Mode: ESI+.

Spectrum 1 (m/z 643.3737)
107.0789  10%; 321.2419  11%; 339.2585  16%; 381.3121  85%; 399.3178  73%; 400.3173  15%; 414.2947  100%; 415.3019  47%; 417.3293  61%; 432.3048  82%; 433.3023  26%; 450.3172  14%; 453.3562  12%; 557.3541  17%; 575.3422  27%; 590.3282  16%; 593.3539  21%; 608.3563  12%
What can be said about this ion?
Tentative composition C32H55N2O11+. A better scan would help confirm this. Confidence 0.72. Observed at 10.7 min.
Candidates for C32H51NO11 [M+NH4]+, with the chance of each: Glycochenodeoxycholic acid 3-glucuronide, CC(CCC(=O)NCC(=O)O)C1CCC2C3C(O)CC4CC(OC5OC(C(=O)O)C(O)C(O)C5O)CCC4(C)C3CCC12C (0.24); none of these (0.76)
Annotated peaks: 590.3282: C32H48NO9+ loss of 2 H2O + NH3; 575.3422: C29H51O11+ loss of C3H4N2; 433.3023: C25H41N2O4+; 400.3173: C26H42NO2+; 399.3178: C22H43N2O4+; 321.2419: C20H33O3+

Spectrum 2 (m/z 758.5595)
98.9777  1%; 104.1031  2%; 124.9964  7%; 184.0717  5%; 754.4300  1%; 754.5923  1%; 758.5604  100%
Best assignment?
Composition C42H81NO8P+; not identified further. Observed at 16.1 min.

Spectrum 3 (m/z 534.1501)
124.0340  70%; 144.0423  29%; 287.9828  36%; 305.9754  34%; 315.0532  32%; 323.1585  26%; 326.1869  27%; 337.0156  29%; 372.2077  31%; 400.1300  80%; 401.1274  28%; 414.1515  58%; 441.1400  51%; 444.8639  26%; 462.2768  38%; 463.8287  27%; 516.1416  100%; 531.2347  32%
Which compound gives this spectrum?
Precursor loses H2O to 516.1416. Tentative formulas, best first: C27H29NNaO7S+ 0.15. Observed at 9.0 min.

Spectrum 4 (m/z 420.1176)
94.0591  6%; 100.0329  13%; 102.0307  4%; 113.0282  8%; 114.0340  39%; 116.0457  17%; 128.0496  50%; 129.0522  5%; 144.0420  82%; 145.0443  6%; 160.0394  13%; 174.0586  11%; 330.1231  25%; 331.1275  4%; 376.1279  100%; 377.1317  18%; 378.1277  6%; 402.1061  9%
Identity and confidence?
Precursor loses CO2 to 376.1279. Small ions: 128.0496 C9H6N+. Tentative formulas, best first: C20H17F3N3O4+ 0.47. Observed at 7.3 min.

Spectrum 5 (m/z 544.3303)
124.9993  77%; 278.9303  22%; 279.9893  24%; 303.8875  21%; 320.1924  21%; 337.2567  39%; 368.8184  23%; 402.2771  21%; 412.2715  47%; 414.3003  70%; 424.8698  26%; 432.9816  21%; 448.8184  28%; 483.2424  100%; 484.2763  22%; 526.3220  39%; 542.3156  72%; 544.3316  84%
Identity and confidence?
Precursor loses H2O to 526.3220. Tentative formulas, best first: C26H52NNaO7P+ 0.08. Observed at 14.4 min.

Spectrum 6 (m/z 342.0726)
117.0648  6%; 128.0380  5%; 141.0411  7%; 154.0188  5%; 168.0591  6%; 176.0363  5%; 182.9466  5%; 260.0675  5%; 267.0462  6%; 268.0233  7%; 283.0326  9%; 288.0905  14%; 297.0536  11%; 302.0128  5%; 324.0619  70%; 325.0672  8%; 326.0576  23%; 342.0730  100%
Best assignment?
Precursor loses H2O to 324.0619, CH3NO to 297.0536. Observed at 7.1 min.

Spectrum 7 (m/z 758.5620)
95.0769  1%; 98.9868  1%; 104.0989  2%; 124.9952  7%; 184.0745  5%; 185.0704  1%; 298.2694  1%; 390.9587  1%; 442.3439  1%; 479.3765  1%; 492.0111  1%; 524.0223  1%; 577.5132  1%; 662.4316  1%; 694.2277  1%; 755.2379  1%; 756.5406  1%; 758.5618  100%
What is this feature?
Composition C42H81NO8P+; not identified further. Observed at 15.2 min.

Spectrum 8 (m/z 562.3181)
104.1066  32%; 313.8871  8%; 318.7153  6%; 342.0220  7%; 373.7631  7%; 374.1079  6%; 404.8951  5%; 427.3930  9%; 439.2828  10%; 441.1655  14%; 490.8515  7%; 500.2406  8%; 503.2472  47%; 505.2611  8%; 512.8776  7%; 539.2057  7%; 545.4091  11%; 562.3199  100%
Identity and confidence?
Precursor loses C3H9N to 503.2472. Small ions: 104.1066 C5H14NO+. Observed at 17.2 min.

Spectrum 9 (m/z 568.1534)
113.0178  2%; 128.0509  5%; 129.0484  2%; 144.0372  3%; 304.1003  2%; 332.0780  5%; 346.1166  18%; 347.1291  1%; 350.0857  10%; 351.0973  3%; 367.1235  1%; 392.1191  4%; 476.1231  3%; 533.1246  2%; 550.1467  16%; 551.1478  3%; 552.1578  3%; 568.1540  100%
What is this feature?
Precursor loses H2O to 550.1467, C6H8O6 to 392.1191. Observed at 6.2 min.

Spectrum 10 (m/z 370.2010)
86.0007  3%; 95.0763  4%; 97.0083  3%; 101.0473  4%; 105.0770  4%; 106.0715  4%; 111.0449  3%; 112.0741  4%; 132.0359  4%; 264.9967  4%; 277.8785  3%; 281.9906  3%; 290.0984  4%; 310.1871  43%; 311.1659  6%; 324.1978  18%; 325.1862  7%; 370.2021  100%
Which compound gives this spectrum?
Tentative composition C22H28NO4+. Observed at 11.5 min.

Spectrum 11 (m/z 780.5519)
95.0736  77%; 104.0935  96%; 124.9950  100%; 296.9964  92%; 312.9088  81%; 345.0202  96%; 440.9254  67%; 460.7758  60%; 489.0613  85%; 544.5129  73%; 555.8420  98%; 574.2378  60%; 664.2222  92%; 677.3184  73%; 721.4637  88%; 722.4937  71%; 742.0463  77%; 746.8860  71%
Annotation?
Tentative composition C42H80NNaO8P+. This ion alone may not settle the call. Observed at 14.6 min.

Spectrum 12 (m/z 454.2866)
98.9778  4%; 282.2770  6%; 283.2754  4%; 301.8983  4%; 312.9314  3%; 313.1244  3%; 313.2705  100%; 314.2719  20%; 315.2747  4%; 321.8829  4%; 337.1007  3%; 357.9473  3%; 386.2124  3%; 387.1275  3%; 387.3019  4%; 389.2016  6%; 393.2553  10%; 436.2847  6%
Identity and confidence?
Composition C21H45NO7P+; not identified further. Likely class: Glycerophospholipids. A better scan would help confirm this. Confidence 0.95. Observed at 15.0 min.
Annotated peaks: 436.2847: C21H43NO6P+ loss of H2O; 313.2705: C19H37O3+; 282.2770: C18H36NO+

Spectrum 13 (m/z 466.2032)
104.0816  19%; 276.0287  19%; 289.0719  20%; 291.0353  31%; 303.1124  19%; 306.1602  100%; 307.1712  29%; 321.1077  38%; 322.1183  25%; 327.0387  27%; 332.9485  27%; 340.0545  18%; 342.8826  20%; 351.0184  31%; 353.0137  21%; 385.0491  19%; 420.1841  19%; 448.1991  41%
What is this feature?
Small ions: 104.0816 C3H10N3O+. Observed at 8.7 min.

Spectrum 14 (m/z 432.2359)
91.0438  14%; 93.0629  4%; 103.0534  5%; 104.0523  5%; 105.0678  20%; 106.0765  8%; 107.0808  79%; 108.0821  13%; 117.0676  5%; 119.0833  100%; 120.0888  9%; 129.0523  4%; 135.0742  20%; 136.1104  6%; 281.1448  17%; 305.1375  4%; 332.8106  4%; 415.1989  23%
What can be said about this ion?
Tentative composition C24H34NO6+. Some main peaks are unassigned, so the spectrum may be mixed. Observed at 12.7 min.

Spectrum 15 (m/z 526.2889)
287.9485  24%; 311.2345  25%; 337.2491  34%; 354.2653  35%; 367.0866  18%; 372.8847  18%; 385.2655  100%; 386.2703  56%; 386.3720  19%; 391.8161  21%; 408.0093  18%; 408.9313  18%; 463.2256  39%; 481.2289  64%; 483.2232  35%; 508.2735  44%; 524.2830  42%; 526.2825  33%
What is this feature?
Tentative composition C27H45NO7P+. A better scan would help confirm this. Observed at 14.5 min.

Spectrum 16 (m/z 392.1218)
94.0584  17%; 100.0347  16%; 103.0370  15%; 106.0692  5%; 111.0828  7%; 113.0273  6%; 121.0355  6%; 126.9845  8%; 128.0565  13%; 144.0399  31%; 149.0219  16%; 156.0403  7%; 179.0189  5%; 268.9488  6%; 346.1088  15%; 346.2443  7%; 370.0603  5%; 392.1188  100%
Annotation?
Small ions: 103.0370 C4H7O3+. Tentative formulas, best first: C16H21F3N3O3S+ 0.21. Observed at 6.8 min.

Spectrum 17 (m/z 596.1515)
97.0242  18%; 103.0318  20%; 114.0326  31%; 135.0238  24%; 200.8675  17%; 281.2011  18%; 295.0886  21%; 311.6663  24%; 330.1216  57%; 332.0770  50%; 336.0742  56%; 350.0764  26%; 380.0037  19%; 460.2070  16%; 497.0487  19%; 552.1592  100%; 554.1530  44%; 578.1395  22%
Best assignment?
Precursor loses H2O to 578.1395, CO2 to 552.1592. Tentative formulas, best first: C25H30N3O12S+ 0.29. Observed at 7.9 min.

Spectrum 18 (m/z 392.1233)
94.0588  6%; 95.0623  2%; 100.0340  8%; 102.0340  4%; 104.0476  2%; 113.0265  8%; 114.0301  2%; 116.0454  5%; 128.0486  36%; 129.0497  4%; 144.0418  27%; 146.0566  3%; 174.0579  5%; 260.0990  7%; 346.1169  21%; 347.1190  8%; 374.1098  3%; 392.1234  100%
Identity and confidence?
Precursor loses CH2O2 to 346.1169. Small ions: 102.0340 C7H4N+. Observed at 6.3 min.

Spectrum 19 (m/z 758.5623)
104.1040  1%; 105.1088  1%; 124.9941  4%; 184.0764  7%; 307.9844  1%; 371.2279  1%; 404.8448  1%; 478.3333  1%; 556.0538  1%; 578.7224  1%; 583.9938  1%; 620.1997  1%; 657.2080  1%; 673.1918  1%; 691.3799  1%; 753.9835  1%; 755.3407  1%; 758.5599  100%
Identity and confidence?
A weak lead: PC 34:2, C42H80NO8P, [M+H]+. Observed at 14.8 min.

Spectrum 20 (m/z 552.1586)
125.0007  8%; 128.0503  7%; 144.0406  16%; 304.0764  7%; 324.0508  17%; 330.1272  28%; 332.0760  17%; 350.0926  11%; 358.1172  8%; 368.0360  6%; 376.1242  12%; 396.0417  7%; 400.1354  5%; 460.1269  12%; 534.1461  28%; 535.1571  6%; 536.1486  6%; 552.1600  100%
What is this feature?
Precursor loses H2O to 534.1461, C6H8O6 to 376.1242. Tentative formulas, best first: C30H27NNaO8+ 0.20; C24H27FN3O11+ 0.12. Observed at 7.5 min.

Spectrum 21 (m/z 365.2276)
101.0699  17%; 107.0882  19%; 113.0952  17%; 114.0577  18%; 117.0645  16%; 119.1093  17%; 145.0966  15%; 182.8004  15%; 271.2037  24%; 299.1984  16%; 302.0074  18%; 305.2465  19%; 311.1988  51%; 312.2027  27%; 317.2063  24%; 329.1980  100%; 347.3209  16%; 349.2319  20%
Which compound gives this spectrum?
Precursor loses 3 H2O to 311.1988. Small ions: 117.0645 C4H9N2O2+, 101.0699 C4H9N2O+. Observed at 7.7 min.

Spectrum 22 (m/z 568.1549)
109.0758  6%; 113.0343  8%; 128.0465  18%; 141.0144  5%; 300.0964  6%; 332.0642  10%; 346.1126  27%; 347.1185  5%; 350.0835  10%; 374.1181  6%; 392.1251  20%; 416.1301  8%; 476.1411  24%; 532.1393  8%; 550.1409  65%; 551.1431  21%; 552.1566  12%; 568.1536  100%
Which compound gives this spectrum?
Precursor loses H2O to 550.1409, C6H8O6 to 392.1251. Small ions: 109.0758 C6H9N2+. Tentative formulas, best first: C28H24F2N3O8+ 0.20. Observed at 6.8 min.

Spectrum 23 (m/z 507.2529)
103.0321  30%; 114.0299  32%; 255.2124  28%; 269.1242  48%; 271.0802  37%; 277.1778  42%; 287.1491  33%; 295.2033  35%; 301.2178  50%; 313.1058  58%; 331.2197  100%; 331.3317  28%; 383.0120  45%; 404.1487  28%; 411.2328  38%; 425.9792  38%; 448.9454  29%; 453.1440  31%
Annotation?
Precursor loses C6H8O6 to 331.2197. Observed at 7.9 min.

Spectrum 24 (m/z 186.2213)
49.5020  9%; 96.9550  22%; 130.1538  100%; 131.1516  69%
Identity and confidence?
Tentative composition C12H28N+. Some main peaks are unassigned, so the spectrum may be mixed. Observed at 14.0 min.

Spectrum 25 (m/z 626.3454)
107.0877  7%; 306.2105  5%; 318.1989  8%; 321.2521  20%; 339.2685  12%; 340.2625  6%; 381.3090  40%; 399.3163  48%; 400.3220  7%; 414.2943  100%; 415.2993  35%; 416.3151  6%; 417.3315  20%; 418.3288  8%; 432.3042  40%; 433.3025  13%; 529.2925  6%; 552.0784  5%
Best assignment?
Likely formula C32H51NO11 ([M+H]+, ion C32H52NO11+). A better scan would help confirm this. Confidence 0.75. Observed at 10.7 min.
Candidates for C32H51NO11 [M+H]+, with the chance of each: Glycochenodeoxycholic acid 3-glucuronide, CC(CCC(=O)NCC(=O)O)C1CCC2C3C(O)CC4CC(OC5OC(C(=O)O)C(O)C(O)C5O)CCC4(C)C3CCC12C (0.26); none of these (0.74)
Annotated peaks: 418.3288: C26H44NO3+; 417.3315: C27H45O3+; 416.3151: C26H42NO3+; 340.2625: C23H34NO+; 339.2685: C24H35O+

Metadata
Species: Homo sapiens
Instrument: micrOTOF-Q II
Method: reverse phase C18, ESI positive, micrOTOF-Q II
Material: blood
Extract: acetonitrile-methanol (1:1)
Clinical group: COVID-19 (SARS-CoV-2), hospitalized
Data set: Randomized clinical trial for the treatment of moderate to severe cases of the disease caused by the new coronavirus-2019 with chloroquine and placebo versus chloroquine and colchicine
Tags: SARS-CoV-2, Covid-19, chloroquine, colchicine, CoronaMassKB
Repository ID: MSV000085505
